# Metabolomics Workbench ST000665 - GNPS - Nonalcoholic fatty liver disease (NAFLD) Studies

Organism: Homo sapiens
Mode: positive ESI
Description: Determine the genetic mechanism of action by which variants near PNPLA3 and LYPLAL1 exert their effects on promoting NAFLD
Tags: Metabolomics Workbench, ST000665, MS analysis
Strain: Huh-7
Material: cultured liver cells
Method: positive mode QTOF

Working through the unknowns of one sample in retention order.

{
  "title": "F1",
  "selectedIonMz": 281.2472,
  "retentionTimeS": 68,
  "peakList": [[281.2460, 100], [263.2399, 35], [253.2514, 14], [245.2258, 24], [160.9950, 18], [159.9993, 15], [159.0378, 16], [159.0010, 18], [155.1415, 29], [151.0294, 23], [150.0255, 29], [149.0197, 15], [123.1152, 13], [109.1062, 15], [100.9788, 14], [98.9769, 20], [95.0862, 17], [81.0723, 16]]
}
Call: The ion is C18H33O2+. Some main peaks are unassigned, so the spectrum may be mixed.

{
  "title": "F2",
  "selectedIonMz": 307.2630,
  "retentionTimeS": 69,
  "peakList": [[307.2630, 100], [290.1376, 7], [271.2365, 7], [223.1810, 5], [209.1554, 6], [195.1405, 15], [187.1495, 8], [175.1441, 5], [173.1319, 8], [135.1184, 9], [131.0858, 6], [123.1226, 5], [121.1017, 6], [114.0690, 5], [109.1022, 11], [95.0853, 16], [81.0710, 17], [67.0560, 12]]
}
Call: The ion is C20H35O2+. This scan alone may not settle the call.

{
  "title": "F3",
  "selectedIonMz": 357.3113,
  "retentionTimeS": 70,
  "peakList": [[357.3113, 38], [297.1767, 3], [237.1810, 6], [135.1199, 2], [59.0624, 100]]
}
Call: The ion is C20H41N2O3+. Another ion of the same compound would help confirm this. Some main peaks are unassigned, so the spectrum may be mixed.

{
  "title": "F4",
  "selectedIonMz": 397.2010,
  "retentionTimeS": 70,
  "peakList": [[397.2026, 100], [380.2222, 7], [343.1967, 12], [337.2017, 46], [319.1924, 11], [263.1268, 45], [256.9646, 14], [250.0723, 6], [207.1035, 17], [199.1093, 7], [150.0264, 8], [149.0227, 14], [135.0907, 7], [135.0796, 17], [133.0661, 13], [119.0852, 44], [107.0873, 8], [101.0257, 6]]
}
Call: Ion formula probably C24H29O5+. The call may need more than this one scan.

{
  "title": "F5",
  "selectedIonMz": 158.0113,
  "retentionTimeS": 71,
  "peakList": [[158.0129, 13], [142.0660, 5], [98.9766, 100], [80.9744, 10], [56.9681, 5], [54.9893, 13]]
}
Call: Likely inorganic or metal-containing ion.

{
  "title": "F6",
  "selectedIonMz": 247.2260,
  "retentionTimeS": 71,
  "peakList": [[169.9725, 43], [121.0987, 9], [107.0775, 17], [85.1009, 100, "C6H13+ loss of C8H18O3"], [83.0842, 23], [71.0851, 66, "C5H11+ loss of C9H20O3"], [57.0729, 56]]
}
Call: Ion formula probably C14H31O3+.

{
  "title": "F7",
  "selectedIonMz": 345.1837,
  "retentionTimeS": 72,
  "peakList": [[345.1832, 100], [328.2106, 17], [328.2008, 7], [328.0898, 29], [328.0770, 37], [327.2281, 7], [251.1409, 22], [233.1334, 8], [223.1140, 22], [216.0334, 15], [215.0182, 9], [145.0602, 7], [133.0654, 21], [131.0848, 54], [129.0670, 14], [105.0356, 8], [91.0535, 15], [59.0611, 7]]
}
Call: Low-mass fragments fit 145.0602 C5H9N2O3+, 59.0611 C2H7N2+. No formula scored well. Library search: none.

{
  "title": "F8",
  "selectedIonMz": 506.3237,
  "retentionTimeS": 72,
  "peakList": [[506.3248, 100, "C25H49NO7P+ (precursor)"], [494.3190, 6], [488.3068, 12], [424.1432, 3], [184.0738, 70, "C5H15NO4P+"], [163.0784, 10], [149.0609, 2], [146.9811, 3], [137.1096, 2], [105.0361, 2], [104.1077, 5, "C5H14NO+"], [86.1034, 5]]
}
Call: Likely the lipid LPC 17:2 (C25H48NO7P, [M+H]+).

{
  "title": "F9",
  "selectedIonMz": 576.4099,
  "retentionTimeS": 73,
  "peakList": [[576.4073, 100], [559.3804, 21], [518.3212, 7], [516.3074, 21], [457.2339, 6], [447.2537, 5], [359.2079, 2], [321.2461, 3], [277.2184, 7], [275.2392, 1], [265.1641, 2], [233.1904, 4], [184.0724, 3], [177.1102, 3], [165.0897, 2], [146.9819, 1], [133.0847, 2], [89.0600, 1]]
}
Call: Ion formula probably C30H58NO9+. The call may need more than this one scan.

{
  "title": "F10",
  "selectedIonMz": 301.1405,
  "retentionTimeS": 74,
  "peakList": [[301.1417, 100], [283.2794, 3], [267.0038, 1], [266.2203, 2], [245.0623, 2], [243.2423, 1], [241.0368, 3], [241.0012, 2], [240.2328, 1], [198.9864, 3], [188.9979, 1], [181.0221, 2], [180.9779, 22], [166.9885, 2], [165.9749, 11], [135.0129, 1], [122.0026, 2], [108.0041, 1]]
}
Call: Ion formula probably C16H22NaO4+.

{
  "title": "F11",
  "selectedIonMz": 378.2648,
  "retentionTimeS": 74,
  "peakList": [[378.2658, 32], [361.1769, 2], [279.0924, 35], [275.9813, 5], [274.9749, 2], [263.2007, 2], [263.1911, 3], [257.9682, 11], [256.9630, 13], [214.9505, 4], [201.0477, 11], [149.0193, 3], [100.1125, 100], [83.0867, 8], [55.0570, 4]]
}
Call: Low-mass fragments fit 100.1125 C6H14N+, 83.0867 C6H11+. No formula scored well. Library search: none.

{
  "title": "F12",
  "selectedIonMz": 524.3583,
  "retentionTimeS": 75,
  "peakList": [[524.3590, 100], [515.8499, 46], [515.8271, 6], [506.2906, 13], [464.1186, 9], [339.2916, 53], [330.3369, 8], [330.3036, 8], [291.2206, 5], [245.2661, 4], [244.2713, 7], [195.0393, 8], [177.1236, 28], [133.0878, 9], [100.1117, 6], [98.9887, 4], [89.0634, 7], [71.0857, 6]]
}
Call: Low-mass fragments fit 100.1117 C6H14N+, 71.0857 C5H11+. No formula scored well. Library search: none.

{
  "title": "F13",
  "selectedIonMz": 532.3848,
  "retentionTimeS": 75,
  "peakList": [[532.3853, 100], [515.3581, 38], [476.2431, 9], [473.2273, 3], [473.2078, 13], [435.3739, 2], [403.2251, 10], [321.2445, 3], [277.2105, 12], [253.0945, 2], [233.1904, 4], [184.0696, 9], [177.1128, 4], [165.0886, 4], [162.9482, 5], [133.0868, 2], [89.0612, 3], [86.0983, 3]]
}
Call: Ion formula probably C28H54NO8+. This scan alone may not settle the call.

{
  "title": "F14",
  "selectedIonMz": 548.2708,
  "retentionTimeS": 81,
  "peakList": [[548.2737, 100, "C27H44NNaO7P+ (precursor)"], [546.5270, 1], [505.2327, 36, "C25H39NaO7P+ loss of C2H5N"], [503.2973, 2], [489.2154, 1], [488.1971, 1], [487.2213, 3, "C25H37NaO6P+ loss of C2H7NO"], [487.1192, 1], [425.2631, 2], [407.2542, 13], [385.2740, 9], [363.2906, 2, "C23H39O3+ loss of C4H5NNaO4P"], [362.2742, 1], [195.0019, 1], [186.0773, 1], [184.0736, 2], [164.0091, 4, "C2H8NNaO4P+"], [120.9652, 2]]
}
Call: Tentatively the lipid LPE 22:6 (C27H44NO7P, [M+Na]+).

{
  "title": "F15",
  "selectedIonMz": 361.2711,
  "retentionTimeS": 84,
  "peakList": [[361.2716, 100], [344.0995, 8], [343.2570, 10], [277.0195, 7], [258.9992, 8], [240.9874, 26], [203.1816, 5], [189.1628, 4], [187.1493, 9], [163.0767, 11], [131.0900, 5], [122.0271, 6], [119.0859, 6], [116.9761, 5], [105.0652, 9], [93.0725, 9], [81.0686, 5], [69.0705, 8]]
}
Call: Ion formula probably C23H37O3+. The call may need more than this one scan.

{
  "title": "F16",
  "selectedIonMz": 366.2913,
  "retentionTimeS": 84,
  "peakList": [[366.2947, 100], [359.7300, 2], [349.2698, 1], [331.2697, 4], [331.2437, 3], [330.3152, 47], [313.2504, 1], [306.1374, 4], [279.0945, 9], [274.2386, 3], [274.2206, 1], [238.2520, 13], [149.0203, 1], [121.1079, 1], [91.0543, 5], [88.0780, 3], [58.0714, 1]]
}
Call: Precursor loses HCl to 330.3152. Low-mass fragments fit 91.0543 C7H7+. No formula scored well. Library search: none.

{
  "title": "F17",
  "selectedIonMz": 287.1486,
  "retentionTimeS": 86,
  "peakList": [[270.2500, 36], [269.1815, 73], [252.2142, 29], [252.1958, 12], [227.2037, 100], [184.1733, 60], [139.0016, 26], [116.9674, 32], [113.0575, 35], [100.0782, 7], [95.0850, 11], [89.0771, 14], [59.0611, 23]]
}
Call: The ion is C14H23O6+. Another ion of the same compound would help confirm this.

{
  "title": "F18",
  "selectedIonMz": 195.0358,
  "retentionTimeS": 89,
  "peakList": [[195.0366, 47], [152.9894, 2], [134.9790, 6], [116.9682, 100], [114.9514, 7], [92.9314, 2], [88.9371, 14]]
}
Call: Likely inorganic or metal-containing ion.

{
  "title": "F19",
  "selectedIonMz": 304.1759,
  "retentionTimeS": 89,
  "peakList": [[304.1743, 15, "C14H26NO6+ (precursor)"], [287.1491, 13, "C14H23O6+ loss of NH3"], [113.0595, 100, "C6H9O2+ loss of C8H17NO4"], [69.0352, 6]]
}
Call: [M+NH4]+ of C14H22O6; a weak lead is C=C(C)C(=O)OCCOCCOCCOC(=O)C(=C)C or something close to it.
Ranked candidates for C14H22O6 [M+NH4]+: C=C(C)C(=O)OCCOCCOCCOC(=O)C(=C)C (0.47) | not listed (0.53)

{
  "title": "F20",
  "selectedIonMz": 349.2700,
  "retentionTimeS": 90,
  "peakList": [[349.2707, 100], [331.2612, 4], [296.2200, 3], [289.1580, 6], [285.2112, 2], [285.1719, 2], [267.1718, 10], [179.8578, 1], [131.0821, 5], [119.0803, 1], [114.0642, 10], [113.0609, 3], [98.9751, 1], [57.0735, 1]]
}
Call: Precursor loses H2O to 331.2612. Low-mass fragments fit 113.0609 C6H9O2+. No formula scored well. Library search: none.

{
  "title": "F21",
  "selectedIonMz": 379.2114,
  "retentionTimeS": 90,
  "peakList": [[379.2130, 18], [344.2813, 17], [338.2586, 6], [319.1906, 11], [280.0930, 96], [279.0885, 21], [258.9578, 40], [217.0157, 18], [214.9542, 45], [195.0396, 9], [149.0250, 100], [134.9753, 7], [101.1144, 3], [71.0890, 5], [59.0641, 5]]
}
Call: Ion formula probably C21H31O6+. Another ion of the same compound would help confirm this. Some main peaks are unassigned, so the spectrum may be mixed.

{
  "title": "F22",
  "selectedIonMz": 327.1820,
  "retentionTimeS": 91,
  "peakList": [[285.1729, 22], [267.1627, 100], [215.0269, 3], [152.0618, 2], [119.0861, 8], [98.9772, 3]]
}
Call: Likely metal adduct ion.

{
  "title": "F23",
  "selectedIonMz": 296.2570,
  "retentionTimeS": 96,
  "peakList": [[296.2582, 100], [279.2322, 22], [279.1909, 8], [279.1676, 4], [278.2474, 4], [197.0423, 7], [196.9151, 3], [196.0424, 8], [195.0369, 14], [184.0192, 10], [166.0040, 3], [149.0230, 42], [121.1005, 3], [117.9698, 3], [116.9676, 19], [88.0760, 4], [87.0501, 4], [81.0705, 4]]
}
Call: Ion formula probably C18H34NO2+. This scan alone may not settle the call.

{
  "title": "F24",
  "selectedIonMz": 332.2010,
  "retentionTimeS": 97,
  "peakList": [[332.2025, 2, "C23H26NO+ (precursor)"], [315.1763, 60, "C23H23O+ loss of NH3"], [284.2975, 4], [195.1180, 4, "C15H15+ loss of C8H11NO"], [193.1014, 3], [117.0708, 100, "C9H9+"], [115.0551, 12, "C9H7+"], [91.0554, 18, "C7H7+"]]
}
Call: Ion formula probably C23H26NO+.

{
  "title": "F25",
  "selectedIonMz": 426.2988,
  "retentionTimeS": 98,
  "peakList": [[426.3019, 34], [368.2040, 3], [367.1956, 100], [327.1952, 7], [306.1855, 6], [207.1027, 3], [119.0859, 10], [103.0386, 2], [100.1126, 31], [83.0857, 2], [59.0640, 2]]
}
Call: Low-mass fragments fit 119.0859 C9H11+, 100.1126 C6H14N+. No formula scored well. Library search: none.
